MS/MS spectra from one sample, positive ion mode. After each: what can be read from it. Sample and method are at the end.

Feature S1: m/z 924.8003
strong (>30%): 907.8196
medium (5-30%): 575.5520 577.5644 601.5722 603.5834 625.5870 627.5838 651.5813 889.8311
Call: The ion is C59H106NO6+. A better scan would help confirm this. Some main peaks are unassigned, so the spectrum may be mixed. It comes off at 27.6 min.

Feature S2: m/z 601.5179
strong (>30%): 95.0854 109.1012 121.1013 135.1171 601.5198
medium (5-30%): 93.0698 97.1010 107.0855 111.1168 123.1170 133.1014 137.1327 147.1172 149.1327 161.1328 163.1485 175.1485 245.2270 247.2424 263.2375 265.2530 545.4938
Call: C39H69O4+; most likely C39H70O5 as [M+H-H2O]+. No structure assigned. It comes off at 27.8 min.
Annotated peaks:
- 93.0698 C7H9+
- 95.0854 C7H11+
- 97.1010 C7H13+
- 107.0855 C8H11+
- 109.1012 C8H13+
- 111.1168 C8H15+
- 121.1013 C9H13+
- 123.1170 C9H15+
- 133.1014 C10H13+
- 135.1171 C10H15+
- 137.1327 C10H17+
- 147.1172 C11H15+
- 149.1327 C11H17+
- 161.1328 C12H17+
- 163.1485 C12H19+
- 175.1485 C13H19+
- 245.2270 C18H29+
- 247.2424 C18H31+
- 263.2375 C18H31O+
- 265.2530 C18H33O+
- 545.4938 C36H65O3+ loss of C3H4O
- 601.5198 C39H69O4+ precursor

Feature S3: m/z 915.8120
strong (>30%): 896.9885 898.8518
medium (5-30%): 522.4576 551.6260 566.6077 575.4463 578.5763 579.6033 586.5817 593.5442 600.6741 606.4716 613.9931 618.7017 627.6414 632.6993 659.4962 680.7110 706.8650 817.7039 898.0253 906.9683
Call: Ion formula probably C57H107N2O6+. Another ion of the same compound would help confirm this. It comes off at 27.8 min.

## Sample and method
Mass spectrometer: LTQ Velos ETD
Method: LC-MS/MS lipidomics, positive mode
Run type: pooled QC
Study: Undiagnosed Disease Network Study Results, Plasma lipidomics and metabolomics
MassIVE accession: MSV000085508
